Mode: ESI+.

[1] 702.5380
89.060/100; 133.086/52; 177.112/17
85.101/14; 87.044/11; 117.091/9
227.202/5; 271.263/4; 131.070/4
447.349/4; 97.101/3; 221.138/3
Ion C35H76NO12+, likely [M+NH4]+ of C35H72O12; structure open. Likely class: Organooxygen compounds. Eluted at 11.0 min.
Possible structures for C35H72O12 [M+NH4]+ (probability): CCCCCCCCCCCCCOCCOCCOCCOCCOCCOCCOCCOCCOCCOCCOCCO, p=0.47 | CC(C)CCCCCCCCCCOCCOCCOCCOCCOCCOCCOCCOCCOCCOCCOCCO, p=0.04 | none of these, p=0.49
Peak formulas, by exact mass: 271.263 = C17H35O2+ | 227.202 = C14H27O2+ | 177.112 = C8H17O4+ | 133.086 = C6H13O3+ | 131.070 = C6H11O3+ | 117.091 = C6H13O2+ | 89.060 = C4H9O2+ | 87.044 = C4H7O2+ | 85.101 = C6H13+

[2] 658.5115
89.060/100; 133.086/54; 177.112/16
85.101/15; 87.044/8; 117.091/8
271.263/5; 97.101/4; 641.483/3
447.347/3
[M+NH4]+ of C33H68O11; a weak lead is C13-Alcohol-10-ethoxylate, CCCCCCCCCCCCCOCCOCCOCCOCCOCCOCCOCCOCCOCCOCCO or something close to it. Eluted at 11.0 min.
Possible structures for C33H68O11 [M+NH4]+ (probability): C13-Alcohol-10-ethoxylate, CCCCCCCCCCCCCOCCOCCOCCOCCOCCOCCOCCOCCOCCOCCO, p=0.41 | CC(C)CCCCCCCCCCOCCOCCOCCOCCOCCOCCOCCOCCOCCOCCO, p=0.05 | none of these, p=0.54
Peak formulas, by exact mass: 271.263 = C17H35O2+ | 177.112 = C8H17O4+ | 133.086 = C6H13O3+ | 117.091 = C6H13O2+ | 97.101 = C7H13+ | 89.060 = C4H9O2+ | 87.044 = C4H7O2+ | 85.101 = C6H13+

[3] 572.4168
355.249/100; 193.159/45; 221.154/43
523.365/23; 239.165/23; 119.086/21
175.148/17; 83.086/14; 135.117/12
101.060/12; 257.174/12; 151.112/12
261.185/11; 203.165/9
Ion C31H58NO8+, likely [M+NH4]+ of C31H54O8; structure open. Eluted at 11.0 min.
Peak formulas, by exact mass: 523.365 = C30H51O7+ | 355.249 = C20H35O5+ | 261.185 = C17H25O2+ | 257.174 = C14H25O4+ | 239.165 = C14H23O3+ | 221.154 = C14H21O2+ | 203.165 = C11H23O3+ | 193.159 = C13H21O+ | 175.148 = C13H19+ | 151.112 = C10H15O+ | 135.117 = C10H15+ | 119.086 = C9H11+ | 101.060 = C5H9O2+ | 83.086 = C6H11+

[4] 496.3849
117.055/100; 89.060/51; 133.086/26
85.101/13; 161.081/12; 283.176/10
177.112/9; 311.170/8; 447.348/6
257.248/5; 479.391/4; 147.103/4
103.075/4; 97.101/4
[M+NH4]+ of C25H50O8; probably CCCCCCCCCCCCOCCOCCOCCOCCOCCOCC(=O)OC or a near isomer. Likely class: Carboxylic acids and derivatives. Eluted at 11.1 min.
Possible structures for C25H50O8 [M+NH4]+ (probability): CCCCCCCCCCCCOCCOCCOCCOCCOCCOCC(=O)OC, p=0.73 | none of these, p=0.27
Peak formulas, by exact mass: 311.170 = C13H27O8+ | 283.176 = C12H27O7+ | 257.248 = C16H33O2+ | 177.112 = C8H17O4+ | 161.081 = C7H13O4+ | 147.103 = C7H15O3+ | 133.086 = C6H13O3+ | 117.055 = C5H9O3+ | 89.060 = C4H9O2+ | 85.101 = C6H13+

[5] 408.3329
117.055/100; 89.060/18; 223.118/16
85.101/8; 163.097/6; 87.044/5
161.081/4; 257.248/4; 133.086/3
[M+NH4]+ of C21H42O6; probably methyl 2-[2-[2-(2-dodecoxyethoxy)ethoxy]ethoxy]acetate, CCCCCCCCCCCCOCCOCCOCCOCC(=O)OC or a near isomer. Likely class: Carboxylic acids and derivatives. Eluted at 11.2 min.
Possible structures for C21H42O6 [M+NH4]+ (probability): methyl 2-[2-[2-(2-dodecoxyethoxy)ethoxy]ethoxy]acetate, CCCCCCCCCCCCOCCOCCOCCOCC(=O)OC, p=0.73 | none of these, p=0.27
Peak formulas, by exact mass: 223.118 = C9H19O6+ | 163.097 = C7H15O4+ | 117.055 = C5H9O3+ | 87.044 = C4H7O2+ | 85.101 = C6H13+

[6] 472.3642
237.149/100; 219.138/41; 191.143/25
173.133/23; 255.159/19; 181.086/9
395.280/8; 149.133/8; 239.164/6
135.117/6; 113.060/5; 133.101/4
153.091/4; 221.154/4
Tentative composition C26H50NO6+. Eluted at 11.2 min.
Peak formulas, by exact mass: 395.280 = C23H39O5+ | 255.159 = C14H23O4+ | 239.164 = C14H23O3+ | 237.149 = C14H21O3+ | 219.138 = C14H19O2+ | 191.143 = C13H19O+ | 181.086 = C10H13O3+ | 173.133 = C13H17+ | 149.133 = C11H17+ | 135.117 = C10H15+ | 133.101 = C10H13+ | 113.060 = C6H9O2+

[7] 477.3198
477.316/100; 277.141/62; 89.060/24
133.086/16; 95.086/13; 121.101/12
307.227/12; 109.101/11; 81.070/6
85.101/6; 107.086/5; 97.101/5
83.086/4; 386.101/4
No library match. No formula scored well. Low-mass fragments fit 121.101 C9H13+, 109.101 C8H13+, 107.086 C8H11+, 97.101 C7H13+, 95.086 C7H11+, 89.060 C4H9O2+, 85.101 C6H13+, 83.086 C6H11+, 81.070 C6H9+. Eluted at 11.2 min.

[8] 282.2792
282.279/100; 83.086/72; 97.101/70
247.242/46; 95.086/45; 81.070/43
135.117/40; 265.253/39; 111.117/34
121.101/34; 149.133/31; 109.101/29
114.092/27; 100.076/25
A weak lead: FA 18:1 amide, C18H35NO, [M+H]+. Eluted at 11.2 min.
Peak formulas, by exact mass: 282.279 = precursor | 265.253 = C18H33O+ | 247.242 = C18H31+ | 149.133 = C11H17+ | 135.117 = C10H15+ | 121.101 = C9H13+ | 114.092 = C6H12NO+ | 111.117 = C8H15+ | 109.101 = C8H13+ | 100.076 = C5H10NO+ | 97.101 = C7H13+ | 95.086 = C7H11+ | 83.086 = C6H11+ | 81.070 = C6H9+

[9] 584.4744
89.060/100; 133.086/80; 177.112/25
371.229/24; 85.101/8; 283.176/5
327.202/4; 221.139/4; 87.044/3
[M+NH4]+ of C30H62O9; a weak lead is CCCCCCCCCCCCCCOCCOCCOCCOCCOCCOCCOCCOCCO or something close to it. Likely class: Organooxygen compounds. Eluted at 11.2 min.
Possible structures for C30H62O9 [M+NH4]+ (probability): CCCCCCCCCCCCCCOCCOCCOCCOCCOCCOCCOCCOCCO, p=0.60 | none of these, p=0.40
Peak formulas, by exact mass: 371.229 = C16H35O9+ | 327.202 = C14H31O8+ | 283.176 = C12H27O7+ | 177.112 = C8H17O4+ | 133.086 = C6H13O3+ | 89.060 = C4H9O2+ | 85.101 = C6H13+

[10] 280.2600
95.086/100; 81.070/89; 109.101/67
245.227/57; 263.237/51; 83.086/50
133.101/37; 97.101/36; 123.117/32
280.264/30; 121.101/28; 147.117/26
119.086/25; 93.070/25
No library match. No formula scored well. Eluted at 11.3 min.

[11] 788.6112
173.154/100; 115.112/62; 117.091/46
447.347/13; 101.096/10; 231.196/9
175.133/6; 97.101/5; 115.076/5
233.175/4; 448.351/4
Ion C40H86NO13+, likely [M+NH4]+ of C40H82O13; structure open. Likely class: Organooxygen compounds. Eluted at 11.3 min.
Possible structures for C40H82O13 [M+NH4]+ (probability): CCCCOCC(C)OCC(C)OCC(C)OCC(C)OCC(C)OCC(C)OCC(C)OCC(C)OCC(C)OCC(C)OCC(C)OCC(C)O, p=0.49 | CCCCOC(C)COC(C)COC(C)COC(C)COC(C)COC(C)COC(C)COC(C)COC(C)COC(C)COC(C)COC(C)CO, p=0.15 | none of these, p=0.36
Peak formulas, by exact mass: 233.175 = C12H25O4+ | 231.196 = C13H27O3+ | 175.133 = C9H19O3+ | 173.154 = C10H21O2+ | 117.091 = C6H13O2+ | 115.112 = C7H15O+ | 115.076 = C6H11O2+ | 101.096 = C6H13O+ | 97.101 = C7H13+

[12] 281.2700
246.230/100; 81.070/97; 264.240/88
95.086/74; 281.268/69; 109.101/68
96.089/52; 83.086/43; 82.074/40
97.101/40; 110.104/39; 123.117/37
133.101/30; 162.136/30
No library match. No formula scored well. Low-mass fragments fit 81.070 C6H9+. Eluted at 11.3 min.

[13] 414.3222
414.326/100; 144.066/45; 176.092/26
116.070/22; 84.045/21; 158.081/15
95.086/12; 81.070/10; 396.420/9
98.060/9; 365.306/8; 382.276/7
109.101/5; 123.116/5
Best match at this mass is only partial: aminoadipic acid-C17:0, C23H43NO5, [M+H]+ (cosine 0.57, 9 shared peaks). Tentative formulas, best first: C23H44NO5+ 0.74. If right, neutral C23H43NO5, [M+H]+. Under C23H44NO5+: main product ions: 176.092 C7H14NO4+, 158.081 C7H12NO3+, 144.066 C6H10NO3+, 123.116 C9H15+, 116.070 C5H10NO2+, 109.101 C8H13+, 98.060 C5H8NO+, 95.086 C7H11+, 84.045 C4H6NO+, 81.070 C6H9+. Eluted at 11.3 min.

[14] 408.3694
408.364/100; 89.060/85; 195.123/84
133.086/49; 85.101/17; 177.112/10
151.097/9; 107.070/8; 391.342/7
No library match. No formula scored well. Low-mass fragments fit 133.086 C6H13O3+, 107.070 C4H11O3+, 89.060 C4H9O2+, 85.101 C6H13+. Eluted at 11.3 min.

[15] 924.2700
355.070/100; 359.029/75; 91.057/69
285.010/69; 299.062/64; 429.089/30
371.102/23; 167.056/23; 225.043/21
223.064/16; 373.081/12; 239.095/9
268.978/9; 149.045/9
Likely siloxane background ion. Eluted at 11.3 min.

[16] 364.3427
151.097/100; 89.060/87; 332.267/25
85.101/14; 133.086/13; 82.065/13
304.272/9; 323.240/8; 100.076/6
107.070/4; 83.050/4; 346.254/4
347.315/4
[M+NH4]+ of C20H42O4; a weak lead is 2-[2-(2-tetradecoxyethoxy)ethoxy]ethanol, CCCCCCCCCCCCCCOCCOCCOCCO or something close to it. Likely class: Organooxygen compounds. Eluted at 11.3 min.
Possible structures for C20H42O4 [M+NH4]+ (probability): 2-[2-(2-tetradecoxyethoxy)ethoxy]ethanol, CCCCCCCCCCCCCCOCCOCCOCCO, p=0.58 | none of these, p=0.42
Peak formulas, by exact mass: 151.097 = C6H15O4+ | 107.070 = C4H11O3+ | 85.101 = C6H13+ | 83.050 = C5H7O+

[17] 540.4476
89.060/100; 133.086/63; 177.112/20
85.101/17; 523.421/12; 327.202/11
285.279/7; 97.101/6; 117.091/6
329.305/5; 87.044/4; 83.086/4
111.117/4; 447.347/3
[M+NH4]+ of C28H58O8; a weak lead is CCCCCCCCCCCCCCOCCOCCOCCOCCOCCOCCOCCO or something close to it. Eluted at 11.3 min.
Possible structures for C28H58O8 [M+NH4]+ (probability): CCCCCCCCCCCCCCOCCOCCOCCOCCOCCOCCOCCO, p=0.53 | none of these, p=0.47
Peak formulas, by exact mass: 523.421 = C28H59O8+ | 327.202 = C14H31O8+ | 285.279 = C18H37O2+ | 117.091 = C6H13O2+ | 97.101 = C7H13+ | 85.101 = C6H13+

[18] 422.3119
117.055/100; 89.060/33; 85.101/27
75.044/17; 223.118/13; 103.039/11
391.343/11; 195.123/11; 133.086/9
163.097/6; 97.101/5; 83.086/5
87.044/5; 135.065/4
[M+NH4]+ of C21H40O7; a weak lead is CCCCCCCCCCCC(=O)OCCOCCOCCOCC(=O)OC or something close to it. Eluted at 11.3 min.
Possible structures for C21H40O7 [M+NH4]+ (probability): CCCCCCCCCCCC(=O)OCCOCCOCCOCC(=O)OC, p=0.14 | none of these, p=0.86
Peak formulas, by exact mass: 223.118 = C9H19O6+ | 195.123 = C8H19O5+ | 163.097 = C7H15O4+ | 135.065 = C5H11O4+ | 133.086 = C6H13O3+ | 117.055 = C5H9O3+ | 103.039 = C4H7O3+ | 97.101 = C7H13+ | 89.060 = C4H9O2+ | 87.044 = C4H7O2+ | 85.101 = C6H13+ | 83.086 = C6H11+ | 75.044 = C3H7O2+

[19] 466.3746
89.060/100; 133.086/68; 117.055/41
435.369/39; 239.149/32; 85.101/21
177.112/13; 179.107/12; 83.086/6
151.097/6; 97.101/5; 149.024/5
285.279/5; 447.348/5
Ion C24H52NO7+, likely [M+NH4]+ of C24H48O7; structure open. Likely class: Carboxylic acids and derivatives. Eluted at 11.3 min.
Possible structures for C24H48O7 [M+NH4]+ (probability): CCCCCCCCCCCCCOCCOCCOCCOCCOCC(=O)OC, p=0.13 | none of these, p=0.87
Peak formulas, by exact mass: 285.279 = C18H37O2+ | 239.149 = C10H23O6+ | 179.107 = C11H15O2+ | 151.097 = C6H15O4+ | 117.055 = C5H9O3+ | 97.101 = C7H13+ | 85.101 = C6H13+ | 83.086 = C6H11+

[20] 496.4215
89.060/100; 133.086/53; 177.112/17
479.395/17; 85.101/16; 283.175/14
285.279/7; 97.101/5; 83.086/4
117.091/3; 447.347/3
[M+NH4]+ of C26H54O7; a weak lead is 3,6,9,12,15,18-Hexaoxadotriacontan-1-ol, CCCCCCCCCCCCCCOCCOCCOCCOCCOCCOCCO or something close to it. Likely class: Organooxygen compounds. Eluted at 11.3 min.
Possible structures for C26H54O7 [M+NH4]+ (probability): 3,6,9,12,15,18-Hexaoxadotriacontan-1-ol, CCCCCCCCCCCCCCOCCOCCOCCOCCOCCOCCO, p=0.59 | none of these, p=0.41
Peak formulas, by exact mass: 479.395 = C26H55O7+ | 283.175 = C12H27O7+ | 97.101 = C7H13+ | 85.101 = C6H13+

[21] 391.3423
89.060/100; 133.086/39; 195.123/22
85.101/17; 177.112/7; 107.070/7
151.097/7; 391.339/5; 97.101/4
[M+H]+ of C22H46O5; probably 2-[2-[2-(2-tetradecoxyethoxy)ethoxy]ethoxy]ethanol, CCCCCCCCCCCCCCOCCOCCOCCOCCO or a near isomer. Likely class: Organooxygen compounds. Eluted at 11.3 min.
Possible structures for C22H46O5 [M+H]+ (probability): 2-[2-[2-(2-tetradecoxyethoxy)ethoxy]ethoxy]ethanol, CCCCCCCCCCCCCCOCCOCCOCCOCCO, p=0.72 | none of these, p=0.28
Peak formulas, by exact mass: 391.339 = precursor | 195.123 = C8H19O5+ | 151.097 = C6H15O4+ | 107.070 = C4H11O3+ | 85.101 = C6H13+

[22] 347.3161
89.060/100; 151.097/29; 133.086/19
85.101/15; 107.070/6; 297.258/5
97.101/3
[M+H]+ of C20H42O4; probably 2-[2-(2-tetradecoxyethoxy)ethoxy]ethanol, CCCCCCCCCCCCCCOCCOCCOCCO or a near isomer. Eluted at 11.4 min.
Possible structures for C20H42O4 [M+H]+ (probability): 2-[2-(2-tetradecoxyethoxy)ethoxy]ethanol, CCCCCCCCCCCCCCOCCOCCOCCO, p=0.72 | none of these, p=0.28
Peak formulas, by exact mass: 151.097 = C6H15O4+ | 107.070 = C4H11O3+ | 85.101 = C6H13+

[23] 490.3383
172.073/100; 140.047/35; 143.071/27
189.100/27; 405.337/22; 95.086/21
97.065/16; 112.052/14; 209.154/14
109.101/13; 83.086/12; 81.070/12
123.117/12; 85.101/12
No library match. No formula scored well. Low-mass fragments fit 143.071 C7H11O3+, 123.117 C9H15+, 109.101 C8H13+, 95.086 C7H11+, 85.101 C6H13+, 83.086 C6H11+, 81.070 C6H9+. Eluted at 11.4 min.

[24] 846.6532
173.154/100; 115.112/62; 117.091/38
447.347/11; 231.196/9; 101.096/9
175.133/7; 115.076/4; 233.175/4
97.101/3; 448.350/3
Ion C43H92NO14+, likely [M+NH4]+ of C43H88O14; structure open. Likely class: Organooxygen compounds. Eluted at 11.4 min.
Possible structures for C43H88O14 [M+NH4]+ (probability): CCCCOCC(C)OCC(C)OCC(C)OCC(C)OCC(C)OCC(C)OCC(C)OCC(C)OCC(C)OCC(C)OCC(C)OCC(C)OCC(C)O (in silico), p=0.17 | CCCCOC(C)COC(C)COC(C)COC(C)COC(C)COC(C)COC(C)COC(C)COC(C)COC(C)COC(C)COC(C)COC(C)CO, p=0.09 | none of these, p=0.74
Peak formulas, by exact mass: 447.347 = C28H47O4+ | 231.196 = C13H27O3+ | 175.133 = C9H19O3+ | 173.154 = C10H21O2+ | 117.091 = C6H13O2+ | 115.112 = C7H15O+ | 115.076 = C6H11O2+ | 101.096 = C6H13O+

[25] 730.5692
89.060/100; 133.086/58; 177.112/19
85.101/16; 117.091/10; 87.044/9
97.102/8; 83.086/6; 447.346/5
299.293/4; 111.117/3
[M+NH4]+ of C37H76O12; a weak lead is CCCCCCCCCCCCCCCOCCOCCOCCOCCOCCOCCOCCOCCOCCOCCOCCO or something close to it. Likely class: Organooxygen compounds. Eluted at 11.5 min.
Possible structures for C37H76O12 [M+NH4]+ (probability): CCCCCCCCCCCCCCCOCCOCCOCCOCCOCCOCCOCCOCCOCCOCCOCCO, p=0.41 | none of these, p=0.59
Peak formulas, by exact mass: 177.112 = C8H17O4+ | 133.086 = C6H13O3+ | 117.091 = C6H13O2+ | 97.102 = C7H13+ | 89.060 = C4H9O2+ | 87.044 = C4H7O2+ | 85.101 = C6H13+ | 83.086 = C6H11+

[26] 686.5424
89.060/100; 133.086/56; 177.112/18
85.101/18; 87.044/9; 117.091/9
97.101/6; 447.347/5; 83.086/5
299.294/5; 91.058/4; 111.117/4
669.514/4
[M+NH4]+ of C35H72O11; a weak lead is CCCCCCCCCCCCCCCOCCOCCOCCOCCOCCOCCOCCOCCOCCOCCO or something close to it. Likely class: Organooxygen compounds. Eluted at 11.5 min.
Possible structures for C35H72O11 [M+NH4]+ (probability): CCCCCCCCCCCCCCCOCCOCCOCCOCCOCCOCCOCCOCCOCCOCCO, p=0.62 | none of these, p=0.38
Peak formulas, by exact mass: 299.294 = C19H39O2+ | 177.112 = C8H17O4+ | 133.086 = C6H13O3+ | 117.091 = C6H13O2+ | 97.101 = C7H13+ | 89.060 = C4H9O2+ | 87.044 = C4H7O2+ | 85.101 = C6H13+ | 83.086 = C6H11+

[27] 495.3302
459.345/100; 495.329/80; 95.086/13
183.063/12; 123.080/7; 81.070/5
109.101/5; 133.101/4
Tentative composition C26H48NaO7+. This ion alone may not settle the call. Eluted at 11.5 min.

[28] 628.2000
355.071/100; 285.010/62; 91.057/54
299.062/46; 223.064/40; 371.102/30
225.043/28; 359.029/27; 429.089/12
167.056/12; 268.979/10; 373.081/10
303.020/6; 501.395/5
Likely siloxane background ion. Eluted at 11.5 min.

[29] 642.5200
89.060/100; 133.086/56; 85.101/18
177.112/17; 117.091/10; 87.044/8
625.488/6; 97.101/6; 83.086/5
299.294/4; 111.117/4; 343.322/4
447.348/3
[M+NH4]+ of C33H68O10; a weak lead is CCCCCCCCCCCCCCCOCCOCCOCCOCCOCCOCCOCCOCCOCCO or something close to it. Likely class: Organooxygen compounds. Eluted at 11.5 min.
Possible structures for C33H68O10 [M+NH4]+ (probability): CCCCCCCCCCCCCCCOCCOCCOCCOCCOCCOCCOCCOCCOCCO, p=0.51 | none of these, p=0.49
Peak formulas, by exact mass: 625.488 = C33H69O10+ | 299.294 = C19H39O2+ | 177.112 = C8H17O4+ | 133.086 = C6H13O3+ | 117.091 = C6H13O2+ | 97.101 = C7H13+ | 89.060 = C4H9O2+ | 87.044 = C4H7O2+ | 85.101 = C6H13+ | 83.086 = C6H11+

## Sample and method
Source given for the study: environmental samples
Mass spectrometer: Q Exactive
Extract: solid-phase extraction (PPL)
Setting: coral reef, Moorea
Material: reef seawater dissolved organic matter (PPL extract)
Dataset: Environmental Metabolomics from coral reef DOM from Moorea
